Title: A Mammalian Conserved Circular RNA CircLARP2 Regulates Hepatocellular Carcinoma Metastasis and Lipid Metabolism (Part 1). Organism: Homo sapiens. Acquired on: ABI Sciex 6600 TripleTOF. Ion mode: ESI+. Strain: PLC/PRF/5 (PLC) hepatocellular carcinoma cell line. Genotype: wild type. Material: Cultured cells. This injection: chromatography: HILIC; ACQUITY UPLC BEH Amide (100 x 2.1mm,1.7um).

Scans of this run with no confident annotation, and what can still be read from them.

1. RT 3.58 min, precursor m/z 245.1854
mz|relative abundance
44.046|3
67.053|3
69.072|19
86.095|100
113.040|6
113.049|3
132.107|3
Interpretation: Tentative composition C12H25N2O3+. This scan alone may not settle the call. Much of the strong signal is not assigned to this ion.

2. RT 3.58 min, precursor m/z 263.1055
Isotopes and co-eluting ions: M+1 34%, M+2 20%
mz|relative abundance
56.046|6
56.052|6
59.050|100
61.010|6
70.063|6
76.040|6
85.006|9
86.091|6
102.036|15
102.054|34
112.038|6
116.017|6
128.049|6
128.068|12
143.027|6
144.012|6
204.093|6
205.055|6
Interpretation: By mass alone: 102.054 C4H8NO2+, 76.040 C2H6NO2+, 59.050 C3H7O+.

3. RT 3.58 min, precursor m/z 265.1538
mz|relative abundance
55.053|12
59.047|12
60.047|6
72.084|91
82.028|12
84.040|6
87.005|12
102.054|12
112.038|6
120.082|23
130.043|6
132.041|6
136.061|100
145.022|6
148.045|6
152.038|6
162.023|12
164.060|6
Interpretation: Tentative composition C14H21N2O3+. Much of the strong signal is not assigned to this ion. The spectrum may be mixed.

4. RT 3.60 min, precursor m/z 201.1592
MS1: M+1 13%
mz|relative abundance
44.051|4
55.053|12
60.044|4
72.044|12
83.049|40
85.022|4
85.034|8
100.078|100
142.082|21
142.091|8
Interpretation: Tentative composition C10H21N2O2+. The call may need more than this one scan. Much of the strong signal is not assigned to this ion.

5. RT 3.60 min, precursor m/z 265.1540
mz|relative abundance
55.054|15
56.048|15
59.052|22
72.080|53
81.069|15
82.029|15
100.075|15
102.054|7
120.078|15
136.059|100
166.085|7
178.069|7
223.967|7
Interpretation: Tentative composition C14H21N2O3+. This scan alone may not settle the call. The spectrum may be mixed.

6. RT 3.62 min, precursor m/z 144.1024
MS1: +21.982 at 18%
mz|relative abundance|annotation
43.016|100|
55.055|100|C4H7+ (loss of C3H7NO2)
72.084|100|
98.059|100|C5H8NO+ (loss of C2H6O)
Interpretation: Tentative composition C7H14NO2+.

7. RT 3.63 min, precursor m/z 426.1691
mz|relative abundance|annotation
70.062|24|
104.054|24|C4H10NS+
104.108|12|
120.077|100|C3H10N3O2+
136.075|12|C8H10NO+
146.058|12|
184.066|12|
217.124|12|
235.111|12|
253.120|24|
253.134|24|C16H17N2O+
263.128|12|C15H19O4+
279.127|37|C12H23O5S+
279.150|12|
Interpretation: Ion C19H28N3O6S+, likely [M+H]+ of C19H27N3O6S; structure open. Likely class: Polypeptides. This scan alone may not settle the call. The spectrum may be mixed.
Chance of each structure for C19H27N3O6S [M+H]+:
  CSCCC(NC(C)=O)C(=O)NC(Cc1ccccc1)C(=O)NC(CO)C(=O)O (in silico), p=21%
  not listed, p=79%

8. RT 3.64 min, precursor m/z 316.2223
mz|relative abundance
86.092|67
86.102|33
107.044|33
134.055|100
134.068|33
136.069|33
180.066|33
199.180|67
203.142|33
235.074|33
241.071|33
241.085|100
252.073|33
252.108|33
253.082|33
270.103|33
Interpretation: Tentative composition C15H30N3O4+. The call may need more than this one scan. Much of the strong signal is not assigned to this ion. The spectrum may be mixed.

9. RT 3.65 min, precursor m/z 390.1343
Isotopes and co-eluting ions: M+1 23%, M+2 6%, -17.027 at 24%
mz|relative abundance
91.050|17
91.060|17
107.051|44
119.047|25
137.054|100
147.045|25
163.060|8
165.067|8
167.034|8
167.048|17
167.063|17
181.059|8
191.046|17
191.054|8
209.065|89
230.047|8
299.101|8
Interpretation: Unassigned.

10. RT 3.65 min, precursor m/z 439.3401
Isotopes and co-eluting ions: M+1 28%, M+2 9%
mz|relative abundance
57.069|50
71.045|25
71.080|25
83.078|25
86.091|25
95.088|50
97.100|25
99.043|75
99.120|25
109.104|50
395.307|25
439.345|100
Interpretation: Composition C26H47O5+; not identified further. This scan alone may not settle the call.

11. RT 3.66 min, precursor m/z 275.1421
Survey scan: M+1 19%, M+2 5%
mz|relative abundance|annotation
56.050|45|C3H6N+
58.995|34|C2H3S+
70.064|22|C4H8N+
76.015|22|
76.025|22|
79.051|22|
79.056|22|
86.006|71|C3H4NS+
86.097|34|C5H12N+
93.067|45|C2H9N2O2+
97.008|100|
132.013|92|
135.079|34|C9H11O+
137.095|34|C9H13O+
151.064|34|
154.119|45|
195.090|34|
212.103|68|
Interpretation: Ion C12H23N2O3S+, likely [M+H]+ of C12H22N2O3S; structure open. Likely class: Carboxylic acids and derivatives. This scan alone may not settle the call.
Chance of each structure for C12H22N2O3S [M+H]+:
  NC(=O)CCCCCCCC1NC(C(=O)O)CS1 (in silico), p=11%
  not listed, p=89%

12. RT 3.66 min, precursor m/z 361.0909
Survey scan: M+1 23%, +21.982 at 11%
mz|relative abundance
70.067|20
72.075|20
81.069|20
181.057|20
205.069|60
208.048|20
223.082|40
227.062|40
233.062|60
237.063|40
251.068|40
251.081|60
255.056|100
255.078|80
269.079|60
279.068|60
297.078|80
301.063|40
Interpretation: Precursor loses CH2O2 + H2O to 297.078.

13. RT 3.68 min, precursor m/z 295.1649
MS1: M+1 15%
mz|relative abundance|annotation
86.093|9|
91.052|12|
119.047|9|
132.104|6|
136.075|100|C8H10NO+
137.044|6|
176.072|3|
185.063|3|
199.085|3|
Interpretation: Likely Ile-Tyr, CCC(C)C(N)C(=O)NC(Cc1ccc(O)cc1)C(=O)O or a close isomer (C15H22N2O4, [M+H]+). Likely class: Carboxylic acids and derivatives. This scan alone may not settle the call.
Chance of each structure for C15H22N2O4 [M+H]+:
  H-Leu-Tyr-OH, CC(C)CC(N)C(=O)NC(Cc1ccc(O)cc1)C(=O)O, p=30%
  Ile-Tyr, CCC(C)C(N)C(=O)NC(Cc1ccc(O)cc1)C(=O)O, p=5%
  H-Tyr-Leu-OH, CC(C)CC(NC(=O)C(N)Cc1ccc(O)cc1)C(=O)O, p=5%
  not listed, p=60%

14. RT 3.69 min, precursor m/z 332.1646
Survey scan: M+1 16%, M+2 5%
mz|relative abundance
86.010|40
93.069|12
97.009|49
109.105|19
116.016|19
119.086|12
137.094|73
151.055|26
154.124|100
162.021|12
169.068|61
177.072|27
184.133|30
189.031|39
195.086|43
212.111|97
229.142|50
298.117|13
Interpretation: By mass alone: 119.086 C9H11+.

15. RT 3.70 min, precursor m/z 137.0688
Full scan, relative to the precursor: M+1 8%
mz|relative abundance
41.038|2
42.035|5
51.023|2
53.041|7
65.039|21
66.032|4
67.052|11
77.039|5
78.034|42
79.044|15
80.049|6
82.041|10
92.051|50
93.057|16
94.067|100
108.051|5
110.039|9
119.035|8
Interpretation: Unknown.

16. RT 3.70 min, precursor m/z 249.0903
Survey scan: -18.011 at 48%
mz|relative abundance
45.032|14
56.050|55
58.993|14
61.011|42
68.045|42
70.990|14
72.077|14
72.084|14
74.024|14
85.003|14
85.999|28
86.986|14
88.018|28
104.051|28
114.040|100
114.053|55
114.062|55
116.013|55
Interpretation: Tentative composition C9H17N2O4S+. This scan alone may not settle the call.

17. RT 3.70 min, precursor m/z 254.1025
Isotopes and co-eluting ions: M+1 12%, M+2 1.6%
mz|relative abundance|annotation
91.052|9|
119.047|14|
120.078|2|
123.045|7|C7H7O2+
136.075|100|C8H10NO+
147.046|2|
165.054|6|C9H9O3+ (loss of C3H7NO2)
Interpretation: [M+H]+ of C12H15NO5; best candidate, uncertain: N-Lactoyl-tyrosine (N-Lac-Tyr), CC(O)C(=O)NC(Cc1ccc(O)cc1)C(=O)O. Likely class: Carboxylic acids and derivatives.
Chance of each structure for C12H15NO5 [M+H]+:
  N-Lactoyl-tyrosine (N-Lac-Tyr), CC(O)C(=O)NC(Cc1ccc(O)cc1)C(=O)O, p=67%
  not listed, p=33%

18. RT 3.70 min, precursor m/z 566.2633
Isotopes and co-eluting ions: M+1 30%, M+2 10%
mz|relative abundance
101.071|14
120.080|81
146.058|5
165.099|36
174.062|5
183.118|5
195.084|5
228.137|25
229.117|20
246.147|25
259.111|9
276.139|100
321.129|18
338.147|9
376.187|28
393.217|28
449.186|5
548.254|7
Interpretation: By mass alone: 101.071 C4H9N2O+. Tentative formulas, best first: C34H36N3O5+, score 0.18.

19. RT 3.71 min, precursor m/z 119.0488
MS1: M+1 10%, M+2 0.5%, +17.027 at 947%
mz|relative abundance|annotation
65.039|100|C5H5+ (loss of C3H2O)
75.024|33|
91.055|100|C7H7+ (loss of CO)
Interpretation: Ion C8H7O+, likely [M+H]+ of C8H6O; structure open.
Chance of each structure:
  Benzofuran, c1ccc2occc2c1 as [M+H]+, p=12%
  Phenylacetic acid, O=C(O)Cc1ccccc1 as [M+H-H2O]+, p=5%
  Isobenzofuran, c1ccc2cocc2c1 as [M+H]+, p=5%
  2-[(E)-but-1-en-3-ynyl]furan, C#CC=Cc1ccco1 as [M+H]+, p=4%
  not listed, p=74%

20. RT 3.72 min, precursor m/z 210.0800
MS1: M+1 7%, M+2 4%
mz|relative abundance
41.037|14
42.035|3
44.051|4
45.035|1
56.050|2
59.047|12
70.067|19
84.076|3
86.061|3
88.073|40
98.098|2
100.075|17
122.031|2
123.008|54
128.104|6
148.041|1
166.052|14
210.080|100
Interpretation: Composition C7H16NO4S+; not identified further. This scan alone may not settle the call.

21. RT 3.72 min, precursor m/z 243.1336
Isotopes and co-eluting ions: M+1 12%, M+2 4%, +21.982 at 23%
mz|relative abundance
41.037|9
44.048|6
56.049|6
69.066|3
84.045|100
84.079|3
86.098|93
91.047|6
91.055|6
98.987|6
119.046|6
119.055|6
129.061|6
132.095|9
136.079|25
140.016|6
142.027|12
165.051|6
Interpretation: Composition C11H19N2O4+; not identified further. This scan alone may not settle the call. Much of the strong signal is not assigned to this ion.

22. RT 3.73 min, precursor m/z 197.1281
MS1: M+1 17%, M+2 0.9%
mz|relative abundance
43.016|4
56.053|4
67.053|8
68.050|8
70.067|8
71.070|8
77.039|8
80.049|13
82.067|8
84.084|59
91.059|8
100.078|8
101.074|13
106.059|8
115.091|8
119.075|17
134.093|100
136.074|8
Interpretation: Tentative composition C10H17N2O2+. May be an in-source fragment. Much of the strong signal is not assigned to this ion.

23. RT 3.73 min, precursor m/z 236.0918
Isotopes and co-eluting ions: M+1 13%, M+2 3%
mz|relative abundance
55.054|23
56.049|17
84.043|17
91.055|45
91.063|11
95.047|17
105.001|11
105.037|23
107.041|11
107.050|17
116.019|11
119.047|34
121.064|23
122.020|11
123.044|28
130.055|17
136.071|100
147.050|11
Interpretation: Tentative composition C12H14NO4+. This scan alone may not settle the call. Much of the strong signal is not assigned to this ion.

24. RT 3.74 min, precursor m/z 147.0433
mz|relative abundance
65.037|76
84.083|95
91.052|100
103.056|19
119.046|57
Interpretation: Composition C9H7O2+; not identified further. May be an in-source fragment. Much of the strong signal is not assigned to this ion.

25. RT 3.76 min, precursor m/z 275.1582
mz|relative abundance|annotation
56.047|4|
69.069|5|C5H9+
70.068|4|
84.043|41|C4H6NO+
86.006|4|
86.096|100|C5H12N+
97.009|7|
104.051|4|
116.069|4|
130.051|6|C5H8NO3+
132.010|9|
146.109|8|
146.122|9|
152.107|5|C9H14NO+
154.124|4|
156.062|4|
184.135|6|
212.111|7|
Interpretation: Ion C12H23N2O5+, likely [M+H]+ of C12H22N2O5; structure open. Likely class: Carboxylic acids and derivatives.
